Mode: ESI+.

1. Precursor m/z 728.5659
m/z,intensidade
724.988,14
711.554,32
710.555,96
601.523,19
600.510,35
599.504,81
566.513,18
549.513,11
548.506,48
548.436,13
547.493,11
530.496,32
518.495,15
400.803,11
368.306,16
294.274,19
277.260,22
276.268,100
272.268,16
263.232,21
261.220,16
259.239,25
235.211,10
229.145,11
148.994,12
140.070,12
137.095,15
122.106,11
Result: Ion formula probably C41H78NO9+. (p = 0.89). Eluted at 721 s.
Assigned peaks: m/z 137.095 C9H13O+; m/z 140.070 C7H10NO2+; m/z 261.220 C18H29O+; m/z 276.268 C19H34N+; m/z 518.495 C34H64NO2+; m/z 530.496 C35H64NO2+; m/z 547.493 C32H67O6+; m/z 548.506 C35H66NO3+; m/z 566.513 C35H68NO4+; m/z 599.504 C39H67O4+; m/z 601.523 C39H69O4+; m/z 710.555 C41H76NO8+

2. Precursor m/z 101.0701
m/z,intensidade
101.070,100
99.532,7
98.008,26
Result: Ion formula probably C4H9N2O+. A better scan would help confirm this. Eluted at 726 s.

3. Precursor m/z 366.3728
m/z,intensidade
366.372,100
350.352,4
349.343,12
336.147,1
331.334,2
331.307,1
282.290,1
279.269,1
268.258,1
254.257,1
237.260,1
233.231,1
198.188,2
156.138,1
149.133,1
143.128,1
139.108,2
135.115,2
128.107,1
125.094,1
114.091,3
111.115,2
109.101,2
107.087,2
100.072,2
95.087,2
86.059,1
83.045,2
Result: Ion formula probably C24H48NO+. (p = 0.70). Eluted at 734 s.
Assigned peaks: m/z 86.059 C4H8NO+; m/z 95.087 C7H11+; m/z 109.101 C8H13+; m/z 114.091 C6H12NO+; m/z 128.107 C7H14NO+; m/z 149.133 C11H17+; m/z 156.138 C9H18NO+; m/z 279.269 C19H35O+; m/z 331.334 C24H43+; m/z 349.343 C24H45O+; m/z 366.372 C24H48NO+ (precursor)

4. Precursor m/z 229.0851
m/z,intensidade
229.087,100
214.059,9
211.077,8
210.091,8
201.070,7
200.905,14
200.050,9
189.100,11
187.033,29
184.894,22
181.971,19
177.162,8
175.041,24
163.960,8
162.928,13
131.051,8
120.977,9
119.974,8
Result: Ion formula probably C14H13O3+. A better scan would help confirm this. Eluted at 737 s.

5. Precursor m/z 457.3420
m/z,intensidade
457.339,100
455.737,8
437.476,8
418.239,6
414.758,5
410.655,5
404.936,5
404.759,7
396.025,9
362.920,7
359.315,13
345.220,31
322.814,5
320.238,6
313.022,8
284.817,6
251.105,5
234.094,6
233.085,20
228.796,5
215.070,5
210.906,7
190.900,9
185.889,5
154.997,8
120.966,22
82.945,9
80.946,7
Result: Ion formula probably C24H51NaO4P+. Eluted at 740 s.

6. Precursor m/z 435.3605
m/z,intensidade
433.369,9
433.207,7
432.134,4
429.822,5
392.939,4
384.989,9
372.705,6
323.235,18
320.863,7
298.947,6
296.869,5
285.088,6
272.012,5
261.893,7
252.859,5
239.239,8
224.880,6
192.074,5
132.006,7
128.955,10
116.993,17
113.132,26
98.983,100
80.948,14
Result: Ion C24H52O4P+, likely [M+H]+ of C24H51O4P; structure open. (p = 0.79). Eluted at 740 s.
Assigned peaks: m/z 98.983 H4O4P+; m/z 113.132 C8H17+; m/z 239.239 C16H31O+; m/z 323.235 C16H36O4P+
Candidates for C24H51O4P [M+H]+, with the chance of each: Tris(2-ethylhexyl)phosphate, CCCCC(CC)COP(=O)(OCC(CC)CCCC)OCC(CC)CCCC: 34%; other: 66%

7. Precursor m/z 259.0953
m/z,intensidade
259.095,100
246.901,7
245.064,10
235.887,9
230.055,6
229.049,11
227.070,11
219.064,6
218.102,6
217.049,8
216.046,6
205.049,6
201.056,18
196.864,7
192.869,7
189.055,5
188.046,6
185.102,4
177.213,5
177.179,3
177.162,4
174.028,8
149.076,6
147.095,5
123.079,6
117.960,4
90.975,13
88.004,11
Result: Composition C15H15O4+; not identified further. A better scan would help confirm this. Eluted at 743 s.

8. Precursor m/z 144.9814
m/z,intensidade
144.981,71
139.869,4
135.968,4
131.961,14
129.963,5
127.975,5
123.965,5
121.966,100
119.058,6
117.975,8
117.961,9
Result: Reads as inorganic or metal-containing ion. (p = 0.80). Eluted at 750 s.

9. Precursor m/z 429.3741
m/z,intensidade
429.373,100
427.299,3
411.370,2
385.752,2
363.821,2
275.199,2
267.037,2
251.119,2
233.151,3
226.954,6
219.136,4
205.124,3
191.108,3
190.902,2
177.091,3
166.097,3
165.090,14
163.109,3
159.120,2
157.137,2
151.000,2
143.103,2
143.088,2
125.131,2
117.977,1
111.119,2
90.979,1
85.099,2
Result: Composition C29H49O2+; not identified further. A better scan would help confirm this. Eluted at 754 s.

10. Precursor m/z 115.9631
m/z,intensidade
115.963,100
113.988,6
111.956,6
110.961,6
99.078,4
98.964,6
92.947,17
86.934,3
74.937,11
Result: Reads as inorganic or metal-containing ion. (p = 0.80). Eluted at 755 s.

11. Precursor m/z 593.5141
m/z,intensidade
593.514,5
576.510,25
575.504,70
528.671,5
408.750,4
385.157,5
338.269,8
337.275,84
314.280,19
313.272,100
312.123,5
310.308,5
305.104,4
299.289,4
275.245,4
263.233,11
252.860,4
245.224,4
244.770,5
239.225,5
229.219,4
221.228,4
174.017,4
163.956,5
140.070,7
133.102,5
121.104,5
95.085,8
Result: Ion formula probably C37H69O5+. Eluted at 759 s.
Assigned peaks: m/z 95.085 C7H11+; m/z 133.102 C10H13+; m/z 221.228 C16H29+; m/z 313.272 C19H37O3+; m/z 337.275 C21H37O3+; m/z 575.504 C37H67O4+; m/z 593.514 C37H69O5+ (precursor)

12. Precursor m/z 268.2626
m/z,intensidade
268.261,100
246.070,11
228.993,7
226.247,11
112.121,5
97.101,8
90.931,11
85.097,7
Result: Ion formula probably C17H34NO+. A better scan would help confirm this. Eluted at 767 s.

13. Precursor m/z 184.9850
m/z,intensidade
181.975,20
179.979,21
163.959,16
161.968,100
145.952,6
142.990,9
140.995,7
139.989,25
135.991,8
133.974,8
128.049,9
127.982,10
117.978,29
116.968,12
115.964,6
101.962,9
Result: Reads as inorganic or metal-containing ion. (p = 0.80). Eluted at 774 s.

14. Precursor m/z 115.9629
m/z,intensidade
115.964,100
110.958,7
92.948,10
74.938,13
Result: Reads as inorganic or metal-containing ion. (p = 0.80). Eluted at 775 s.

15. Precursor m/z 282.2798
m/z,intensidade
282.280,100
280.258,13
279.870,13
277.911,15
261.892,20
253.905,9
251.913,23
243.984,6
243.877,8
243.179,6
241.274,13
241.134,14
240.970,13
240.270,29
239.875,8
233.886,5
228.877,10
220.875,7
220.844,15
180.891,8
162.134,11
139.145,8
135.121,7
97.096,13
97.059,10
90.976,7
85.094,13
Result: Ion formula probably C18H36NO+. May be an in-source fragment. Much of the strong signal is not assigned to this ion. Eluted at 781 s.

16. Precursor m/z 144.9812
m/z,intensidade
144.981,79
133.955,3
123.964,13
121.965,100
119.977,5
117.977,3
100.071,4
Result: Reads as inorganic or metal-containing ion. (p = 0.80). Eluted at 783 s.

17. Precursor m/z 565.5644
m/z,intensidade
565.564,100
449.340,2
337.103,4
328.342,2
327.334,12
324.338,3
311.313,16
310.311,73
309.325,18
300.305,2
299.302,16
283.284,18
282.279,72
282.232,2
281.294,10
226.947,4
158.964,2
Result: Likely N-[2-(hexadecanoylamino)ethyl]octadecanamide, CCCCCCCCCCCCCCCCCC(=O)NCCNC(=O)CCCCCCCCCCCCCCC or a close isomer (C36H72N2O2, [M+H]+). (p = 0.72). Eluted at 785 s.
Assigned peaks: m/z 281.294 C18H37N2+; m/z 282.279 C18H36NO+; m/z 309.325 C20H41N2+; m/z 310.311 C20H40NO+; m/z 327.334 C20H43N2O+; m/z 565.564 C36H73N2O2+ (precursor)
Candidates for C36H72N2O2 [M+H]+, with the chance of each: N-[2-(hexadecanoylamino)ethyl]octadecanamide, CCCCCCCCCCCCCCCCCC(=O)NCCNC(=O)CCCCCCCCCCCCCCC: 72%; other: 28%

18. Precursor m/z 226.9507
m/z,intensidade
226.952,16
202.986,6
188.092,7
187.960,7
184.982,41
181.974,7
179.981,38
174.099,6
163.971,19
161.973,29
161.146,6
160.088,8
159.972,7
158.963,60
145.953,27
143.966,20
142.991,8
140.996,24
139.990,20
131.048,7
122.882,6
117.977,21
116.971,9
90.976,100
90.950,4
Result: Reads as inorganic or metal-containing ion. A better scan would help confirm this. (p = 0.78). Eluted at 802 s.

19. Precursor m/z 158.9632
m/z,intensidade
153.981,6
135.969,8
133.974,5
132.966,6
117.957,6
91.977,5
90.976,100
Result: Reads as inorganic or metal-containing ion. (p = 0.80). Eluted at 802 s.

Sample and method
Source: Citrus sinensis
MS platform: maXis 4G
Preparation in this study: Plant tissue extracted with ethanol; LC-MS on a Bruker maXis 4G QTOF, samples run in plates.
Sample metadata: material: Budwood; health: Sick; strain: Valencia; hlb disease rating: 4; genotype: rootstock: Swingle
Study: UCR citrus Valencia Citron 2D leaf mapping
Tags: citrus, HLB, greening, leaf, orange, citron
